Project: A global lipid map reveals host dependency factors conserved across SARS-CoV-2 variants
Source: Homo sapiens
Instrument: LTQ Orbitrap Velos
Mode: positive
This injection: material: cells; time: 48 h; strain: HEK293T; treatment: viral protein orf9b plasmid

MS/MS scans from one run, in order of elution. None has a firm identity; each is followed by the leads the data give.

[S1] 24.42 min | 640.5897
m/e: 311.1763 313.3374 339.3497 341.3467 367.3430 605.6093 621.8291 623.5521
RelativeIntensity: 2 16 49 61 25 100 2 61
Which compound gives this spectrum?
Ion formula probably C39H78NO5+. Much of the strong signal is not assigned to this ion.

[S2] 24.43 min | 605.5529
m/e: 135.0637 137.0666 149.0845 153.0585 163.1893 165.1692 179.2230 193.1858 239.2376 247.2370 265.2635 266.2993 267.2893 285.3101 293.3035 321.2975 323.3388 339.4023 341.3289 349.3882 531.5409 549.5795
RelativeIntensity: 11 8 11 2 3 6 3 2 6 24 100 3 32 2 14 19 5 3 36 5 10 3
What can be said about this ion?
Ion formula probably C39H73O4+. Much of the strong signal is not assigned to this ion.

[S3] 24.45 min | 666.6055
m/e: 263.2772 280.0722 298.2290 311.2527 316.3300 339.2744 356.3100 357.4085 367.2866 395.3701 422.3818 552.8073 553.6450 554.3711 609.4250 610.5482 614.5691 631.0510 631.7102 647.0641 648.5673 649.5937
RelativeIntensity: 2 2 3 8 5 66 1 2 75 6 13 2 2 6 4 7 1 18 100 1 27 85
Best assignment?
Ion formula probably C41H80NO5+. A better scan would help confirm this. Much of the strong signal is not assigned to this ion.

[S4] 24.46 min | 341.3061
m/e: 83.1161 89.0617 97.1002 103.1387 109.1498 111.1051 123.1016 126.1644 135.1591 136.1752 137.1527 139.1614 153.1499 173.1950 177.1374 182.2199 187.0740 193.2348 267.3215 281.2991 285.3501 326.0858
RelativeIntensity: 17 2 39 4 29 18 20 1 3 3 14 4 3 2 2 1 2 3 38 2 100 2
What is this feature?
Composition C21H41O3+; not identified further. A better scan would help confirm this. Much of the strong signal is not assigned to this ion.

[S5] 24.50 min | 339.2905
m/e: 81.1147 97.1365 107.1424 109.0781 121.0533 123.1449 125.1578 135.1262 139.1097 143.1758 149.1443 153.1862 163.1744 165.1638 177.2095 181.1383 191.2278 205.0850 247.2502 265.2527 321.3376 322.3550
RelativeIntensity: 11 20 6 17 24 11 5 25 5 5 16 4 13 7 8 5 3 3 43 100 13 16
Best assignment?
C21H39O3+; most likely C21H38O3 as [M+H]+. No structure assigned. Much of the strong signal is not assigned to this ion.

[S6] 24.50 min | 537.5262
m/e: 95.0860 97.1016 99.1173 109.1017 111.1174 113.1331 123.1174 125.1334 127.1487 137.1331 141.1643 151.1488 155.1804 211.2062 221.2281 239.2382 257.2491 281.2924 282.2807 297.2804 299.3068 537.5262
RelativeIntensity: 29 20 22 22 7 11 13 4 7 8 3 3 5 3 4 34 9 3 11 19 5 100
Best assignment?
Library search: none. Ranked ion formulas (unconfirmed): C35H69O3+, score 0.83. The first would be C35H68O3 as [M+H]+. Assuming C35H69O3+: main product ions: 297.2804 C19H37O2+, 257.2491 C16H33O2+, 239.2382 C16H31O+, 221.2281 C16H29+, 211.2062 C14H27O+, 155.1804 C11H23+, 151.1488 C11H19+, 141.1643 C10H21+, 137.1331 C10H17+, 127.1487 C9H19+, 125.1334 C9H17+, 123.1174 C9H15+, 113.1331 C8H17+, 111.1174 C8H15+, 109.1017 C8H13+, 99.1173 C7H15+, 97.1016 C7H13+, 95.0860 C7H11+.

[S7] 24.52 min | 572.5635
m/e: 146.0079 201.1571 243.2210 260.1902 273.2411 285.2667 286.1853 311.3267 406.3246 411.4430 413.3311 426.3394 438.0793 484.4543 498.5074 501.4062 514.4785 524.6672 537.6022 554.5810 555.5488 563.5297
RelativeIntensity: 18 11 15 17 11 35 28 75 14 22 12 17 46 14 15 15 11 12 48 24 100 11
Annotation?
Ion formula probably C35H74NO4+. A better scan would help confirm this.

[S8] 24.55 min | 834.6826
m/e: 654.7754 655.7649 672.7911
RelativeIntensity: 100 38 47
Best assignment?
Composition C48H93NNaO8+; not identified further. This ion alone may not settle the call.

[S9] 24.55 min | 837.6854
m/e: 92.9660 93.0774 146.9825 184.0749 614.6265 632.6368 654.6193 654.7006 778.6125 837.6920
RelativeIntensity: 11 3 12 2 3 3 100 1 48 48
label: - - [C2H5NaO4P+] - - - - - [C44H86NNaO6P+ (loss of C3H9N)] [C47H95N2NaO6P+ (precursor)]
What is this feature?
Probably SM 42:1;O2, C47H95N2O6P, as [M+Na]+. Estimated probability 0.82.

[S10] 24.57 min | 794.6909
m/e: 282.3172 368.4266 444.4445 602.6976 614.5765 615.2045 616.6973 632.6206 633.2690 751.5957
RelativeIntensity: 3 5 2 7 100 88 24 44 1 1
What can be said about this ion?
Ion formula probably C48H92NO7+. A better scan would help confirm this.

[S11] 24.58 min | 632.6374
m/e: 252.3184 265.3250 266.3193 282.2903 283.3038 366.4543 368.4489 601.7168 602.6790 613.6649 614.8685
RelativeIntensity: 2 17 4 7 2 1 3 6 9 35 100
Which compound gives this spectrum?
Composition C42H82NO2+; not identified further. A better scan would help confirm this. Much of the strong signal is not assigned to this ion.

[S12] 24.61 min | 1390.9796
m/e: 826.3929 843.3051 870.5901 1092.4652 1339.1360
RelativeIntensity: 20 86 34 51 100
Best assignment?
Ion formula probably C75H142NO17P2+. A better scan would help confirm this.

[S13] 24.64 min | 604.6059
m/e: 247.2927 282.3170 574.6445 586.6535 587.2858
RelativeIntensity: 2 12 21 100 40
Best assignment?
Ion formula probably C40H78NO2+. This ion alone may not settle the call. Much of the strong signal is not assigned to this ion.

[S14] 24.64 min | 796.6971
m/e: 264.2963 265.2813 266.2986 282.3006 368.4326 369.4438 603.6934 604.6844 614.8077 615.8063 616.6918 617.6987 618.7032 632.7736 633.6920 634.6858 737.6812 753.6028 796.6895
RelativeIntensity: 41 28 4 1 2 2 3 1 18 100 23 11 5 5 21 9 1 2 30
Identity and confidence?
Ion formula probably C48H92NO7+. What was isolated is the M+2 isotope of that ion.

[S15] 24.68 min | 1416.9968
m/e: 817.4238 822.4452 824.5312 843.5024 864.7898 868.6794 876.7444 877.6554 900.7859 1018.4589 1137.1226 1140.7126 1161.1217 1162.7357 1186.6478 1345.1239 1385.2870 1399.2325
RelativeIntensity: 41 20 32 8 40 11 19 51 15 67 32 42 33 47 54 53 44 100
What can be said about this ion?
Ion formula probably C77H144NO17P2+. A better scan would help confirm this. Much of the strong signal is not assigned to this ion.

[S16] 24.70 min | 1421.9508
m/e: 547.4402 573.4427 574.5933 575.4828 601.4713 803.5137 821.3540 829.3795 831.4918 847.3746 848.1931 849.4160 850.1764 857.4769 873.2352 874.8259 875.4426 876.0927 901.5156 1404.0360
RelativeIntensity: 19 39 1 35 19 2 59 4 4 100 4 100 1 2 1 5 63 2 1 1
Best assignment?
Ion formula probably C77H140NaO17P2+. This ion alone may not settle the call. Much of the strong signal is not assigned to this ion.

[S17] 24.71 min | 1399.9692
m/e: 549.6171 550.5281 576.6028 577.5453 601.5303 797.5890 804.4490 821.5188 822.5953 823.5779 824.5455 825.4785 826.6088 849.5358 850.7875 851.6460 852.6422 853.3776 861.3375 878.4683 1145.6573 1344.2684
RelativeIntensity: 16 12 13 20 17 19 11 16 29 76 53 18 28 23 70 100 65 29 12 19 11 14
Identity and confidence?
Ion formula probably C77H141O17P2+. This ion alone may not settle the call. Much of the strong signal is not assigned to this ion.

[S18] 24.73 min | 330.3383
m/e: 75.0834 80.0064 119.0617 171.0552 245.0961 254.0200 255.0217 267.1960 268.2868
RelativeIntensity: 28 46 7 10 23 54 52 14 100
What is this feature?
Ion formula probably C20H44NO2+. Much of the strong signal is not assigned to this ion.

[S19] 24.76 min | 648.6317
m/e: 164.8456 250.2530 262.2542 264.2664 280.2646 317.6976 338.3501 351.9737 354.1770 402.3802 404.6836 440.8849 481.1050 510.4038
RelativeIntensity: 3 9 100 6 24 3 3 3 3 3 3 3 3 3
label: - - [C18H32N+] - [C18H34NO+] - - - - - - - - -
Annotation?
C42H82NO3+; most likely C42H81NO3 as [M+H]+. No structure assigned. A better scan would help confirm this. Estimated probability 0.93.

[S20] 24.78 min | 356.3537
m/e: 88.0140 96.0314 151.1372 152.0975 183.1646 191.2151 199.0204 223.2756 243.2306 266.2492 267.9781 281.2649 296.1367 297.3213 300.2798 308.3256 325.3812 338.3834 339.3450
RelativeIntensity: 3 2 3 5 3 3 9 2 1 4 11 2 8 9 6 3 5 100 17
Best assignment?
Composition C22H46NO2+; not identified further. Much of the strong signal is not assigned to this ion.

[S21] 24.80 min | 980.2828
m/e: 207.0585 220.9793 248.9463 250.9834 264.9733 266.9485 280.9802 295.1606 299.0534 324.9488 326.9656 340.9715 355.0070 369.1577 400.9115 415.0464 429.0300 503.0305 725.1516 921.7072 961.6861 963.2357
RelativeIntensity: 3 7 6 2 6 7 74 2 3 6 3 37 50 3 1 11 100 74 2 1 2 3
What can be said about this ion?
Reads as siloxane background ion. A better scan would help confirm this. Estimated probability 0.93.

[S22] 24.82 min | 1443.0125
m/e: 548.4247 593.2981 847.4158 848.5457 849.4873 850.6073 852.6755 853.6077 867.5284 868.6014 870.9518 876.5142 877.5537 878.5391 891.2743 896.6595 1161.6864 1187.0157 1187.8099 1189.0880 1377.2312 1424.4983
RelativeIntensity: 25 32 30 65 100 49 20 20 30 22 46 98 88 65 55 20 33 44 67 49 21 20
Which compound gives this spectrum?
Ion formula probably C79H146NO17P2+. Much of the strong signal is not assigned to this ion.
